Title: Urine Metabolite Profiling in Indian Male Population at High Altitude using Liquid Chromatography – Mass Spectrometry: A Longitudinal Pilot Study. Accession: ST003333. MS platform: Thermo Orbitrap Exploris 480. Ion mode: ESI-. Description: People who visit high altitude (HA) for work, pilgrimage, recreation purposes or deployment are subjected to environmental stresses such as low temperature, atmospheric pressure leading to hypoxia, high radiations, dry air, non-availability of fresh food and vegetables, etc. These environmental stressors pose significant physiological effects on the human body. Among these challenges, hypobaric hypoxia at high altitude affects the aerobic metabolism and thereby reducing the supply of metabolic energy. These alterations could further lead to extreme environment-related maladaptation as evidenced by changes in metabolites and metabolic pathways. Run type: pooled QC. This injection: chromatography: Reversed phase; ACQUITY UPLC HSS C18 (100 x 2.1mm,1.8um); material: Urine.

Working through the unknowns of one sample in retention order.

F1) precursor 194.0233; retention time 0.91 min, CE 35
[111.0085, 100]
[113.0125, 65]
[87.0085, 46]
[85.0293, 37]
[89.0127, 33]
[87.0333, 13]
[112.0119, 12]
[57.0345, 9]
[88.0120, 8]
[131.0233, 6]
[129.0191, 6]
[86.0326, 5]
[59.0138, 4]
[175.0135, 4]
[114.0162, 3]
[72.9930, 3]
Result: Fragments with one fitting formula: 129.0191 C5H5O4-, 87.0085 C3H3O3-, 85.0293 C4H5O2-, 57.0345 C3H5O-. Formula: undetermined. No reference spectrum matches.

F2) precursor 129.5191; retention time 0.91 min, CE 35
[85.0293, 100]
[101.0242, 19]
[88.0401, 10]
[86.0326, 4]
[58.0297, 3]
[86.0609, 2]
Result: Formula: undetermined. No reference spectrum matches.

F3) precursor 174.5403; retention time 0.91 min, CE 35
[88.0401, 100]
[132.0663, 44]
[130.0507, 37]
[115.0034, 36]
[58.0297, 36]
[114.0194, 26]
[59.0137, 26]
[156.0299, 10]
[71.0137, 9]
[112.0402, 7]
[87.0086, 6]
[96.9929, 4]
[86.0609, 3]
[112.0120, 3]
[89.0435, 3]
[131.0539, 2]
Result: Formula: undetermined. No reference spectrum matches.

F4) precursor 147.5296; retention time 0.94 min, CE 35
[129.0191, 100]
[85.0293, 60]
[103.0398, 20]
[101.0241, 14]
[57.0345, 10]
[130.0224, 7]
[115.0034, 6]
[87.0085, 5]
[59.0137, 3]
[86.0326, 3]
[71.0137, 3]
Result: Formula: undetermined. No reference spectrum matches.

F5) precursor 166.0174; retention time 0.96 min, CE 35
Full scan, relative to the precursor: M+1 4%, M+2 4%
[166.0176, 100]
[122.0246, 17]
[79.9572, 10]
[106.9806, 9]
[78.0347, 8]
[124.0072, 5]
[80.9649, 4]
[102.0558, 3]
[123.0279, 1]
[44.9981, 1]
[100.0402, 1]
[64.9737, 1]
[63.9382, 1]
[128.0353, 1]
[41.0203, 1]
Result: Mass differences fit C2H2O to 124.0072. Composition C4H8NO4S-; not identified further. Class: Organic sulfonic acids and derivatives. Confidence 1.00.

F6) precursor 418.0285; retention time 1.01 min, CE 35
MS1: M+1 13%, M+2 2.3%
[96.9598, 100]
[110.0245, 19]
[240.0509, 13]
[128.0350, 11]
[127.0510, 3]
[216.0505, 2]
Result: Likely formula C11H17NO14S ([M-H]-, ion C11H16NO14S-). Confidence 0.79.
Possible structures for C11H17NO14S [M-H]- (probability): O=C(O)CCC(NC(=O)C(O)C(OS(=O)(=O)O)C(O)C(O)C(=O)O)C(=O)O (in silico) (0.08); O=C(O)CCC(NC(=O)C(O)C(O)C(OS(=O)(=O)O)C(O)C(=O)O)C(=O)O (in silico) (0.06); O=C(O)CCC(NC(=O)C(OS(=O)(=O)O)C(O)C(O)C(O)C(=O)O)C(=O)O (in silico) (0.04); not listed (0.82)

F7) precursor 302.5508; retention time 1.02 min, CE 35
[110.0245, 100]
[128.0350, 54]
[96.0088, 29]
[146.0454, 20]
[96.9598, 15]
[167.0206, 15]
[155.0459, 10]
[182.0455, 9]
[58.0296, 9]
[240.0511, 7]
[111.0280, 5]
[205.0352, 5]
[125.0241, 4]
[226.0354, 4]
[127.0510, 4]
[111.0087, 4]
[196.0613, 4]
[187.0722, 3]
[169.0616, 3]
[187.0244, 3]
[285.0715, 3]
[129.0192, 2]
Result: Fragments with one fitting formula: 96.0088 C4H2NO2-, 58.0296 C2H4NO-. Formula: undetermined. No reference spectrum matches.

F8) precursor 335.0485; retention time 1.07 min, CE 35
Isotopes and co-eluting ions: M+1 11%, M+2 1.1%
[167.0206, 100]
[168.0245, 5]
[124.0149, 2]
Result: Composition C10H7N8O6-; not identified further. Confidence 0.97.

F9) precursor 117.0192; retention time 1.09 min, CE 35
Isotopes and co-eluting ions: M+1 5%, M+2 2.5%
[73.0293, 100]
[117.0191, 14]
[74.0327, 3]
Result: Mass differences fit CO2 to 73.0293. Likely Succinic acid, O=C(O)CCC(=O)O (C4H6O4, [M-H]-). Confidence 0.73.
Possible structures for C4H6O4 [M-H]- (probability): Succinic acid, O=C(O)CCC(=O)O (0.73); not listed (0.27)

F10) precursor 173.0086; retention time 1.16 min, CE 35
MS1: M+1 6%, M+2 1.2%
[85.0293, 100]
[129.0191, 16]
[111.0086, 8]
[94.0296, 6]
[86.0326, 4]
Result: Mass differences fit CO2 to 129.0191. Likely Aconitic acid, O=C(O)C=C(CC(=O)O)C(=O)O (C6H6O6, [M-H]-). Confidence 0.87.
Possible structures for C6H6O6 [M-H]- (probability): Aconitic acid, O=C(O)C=C(CC(=O)O)C(=O)O (0.87); not listed (0.13)

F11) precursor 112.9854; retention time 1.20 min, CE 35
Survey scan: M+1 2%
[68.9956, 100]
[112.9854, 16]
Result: Mass differences fit CO2 to 68.9956. Likely Trifluoroacetic acid, O=C(O)C(F)(F)F (C2HF3O2, [M-H]-). Confidence 0.82.
Possible structures for C2HF3O2 [M-H]- (probability): Trifluoroacetic acid, O=C(O)C(F)(F)F (0.82); not listed (0.18)

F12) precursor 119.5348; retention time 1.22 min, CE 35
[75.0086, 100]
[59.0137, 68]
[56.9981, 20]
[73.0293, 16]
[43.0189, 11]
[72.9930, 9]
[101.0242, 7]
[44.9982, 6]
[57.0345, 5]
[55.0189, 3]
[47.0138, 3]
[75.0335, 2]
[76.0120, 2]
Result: Formula: undetermined. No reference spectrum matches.

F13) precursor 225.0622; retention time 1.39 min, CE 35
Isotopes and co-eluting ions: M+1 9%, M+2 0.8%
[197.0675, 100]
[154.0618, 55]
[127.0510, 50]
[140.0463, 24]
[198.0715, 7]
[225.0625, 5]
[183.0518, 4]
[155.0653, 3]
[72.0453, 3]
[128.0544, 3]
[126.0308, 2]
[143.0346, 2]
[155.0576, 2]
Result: Mass differences fit CO to 197.0675. Likely 5-Acetylamino-6-formylamino-3-methyluracil, CC(=O)Nc1c(NC=O)[nH]c(=O)n(C)c1=O (C8H10N4O4, [M-H]-). Class: Organonitrogen compounds. Confidence 0.76.
Possible structures for C8H10N4O4 [M-H]- (probability): 5-Acetylamino-6-formylamino-3-methyluracil, CC(=O)Nc1c(NC=O)[nH]c(=O)n(C)c1=O (0.76); not listed (0.24)

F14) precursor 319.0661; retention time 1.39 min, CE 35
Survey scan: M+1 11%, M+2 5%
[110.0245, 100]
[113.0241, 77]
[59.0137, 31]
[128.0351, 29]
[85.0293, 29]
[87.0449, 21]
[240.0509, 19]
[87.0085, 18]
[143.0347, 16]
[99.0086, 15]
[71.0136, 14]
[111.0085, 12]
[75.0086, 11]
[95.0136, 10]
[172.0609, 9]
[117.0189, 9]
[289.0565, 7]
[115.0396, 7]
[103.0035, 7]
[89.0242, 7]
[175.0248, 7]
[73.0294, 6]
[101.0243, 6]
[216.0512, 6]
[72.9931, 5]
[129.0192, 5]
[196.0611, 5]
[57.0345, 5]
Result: Mass differences fit C6H8O6 to 143.0347. Main product ions: 113.0241 C5H5O3-, 85.0293 C4H5O2-, 59.0137 C2H3O2-. Likely formula C12H16O10 ([M-H]-, ion C12H15O10-). Class: Organooxygen compounds. Confidence 0.94.

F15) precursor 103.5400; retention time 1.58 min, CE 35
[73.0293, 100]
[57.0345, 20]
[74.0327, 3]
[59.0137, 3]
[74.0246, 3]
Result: Formula: undetermined. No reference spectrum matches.

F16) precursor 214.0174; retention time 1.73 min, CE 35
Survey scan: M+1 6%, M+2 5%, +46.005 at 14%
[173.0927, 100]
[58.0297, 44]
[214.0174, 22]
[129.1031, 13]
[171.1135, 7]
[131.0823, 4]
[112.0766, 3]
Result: Composition C8H8NO4S-; not identified further. Much of the strong signal is not assigned to this ion.

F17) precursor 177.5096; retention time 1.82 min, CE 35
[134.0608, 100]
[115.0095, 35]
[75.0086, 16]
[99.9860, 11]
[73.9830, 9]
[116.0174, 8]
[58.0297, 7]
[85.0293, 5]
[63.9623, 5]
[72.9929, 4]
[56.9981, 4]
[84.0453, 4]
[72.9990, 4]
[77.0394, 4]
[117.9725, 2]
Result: Formula: undetermined. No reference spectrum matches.

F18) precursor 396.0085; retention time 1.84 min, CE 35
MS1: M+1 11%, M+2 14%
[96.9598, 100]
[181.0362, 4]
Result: Reads as inorganic or metal-containing ion. Confidence 0.80.

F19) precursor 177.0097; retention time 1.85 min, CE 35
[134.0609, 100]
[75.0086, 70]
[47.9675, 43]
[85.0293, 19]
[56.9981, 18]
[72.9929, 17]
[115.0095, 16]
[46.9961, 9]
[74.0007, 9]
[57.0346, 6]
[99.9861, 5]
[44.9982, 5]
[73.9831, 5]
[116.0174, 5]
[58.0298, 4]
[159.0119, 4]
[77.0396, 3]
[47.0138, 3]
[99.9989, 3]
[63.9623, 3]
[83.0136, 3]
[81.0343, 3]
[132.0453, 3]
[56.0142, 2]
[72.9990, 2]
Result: Mass differences fit C5H7NO3 to 47.9675. Formula: undetermined. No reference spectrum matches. The spectrum may be mixed.
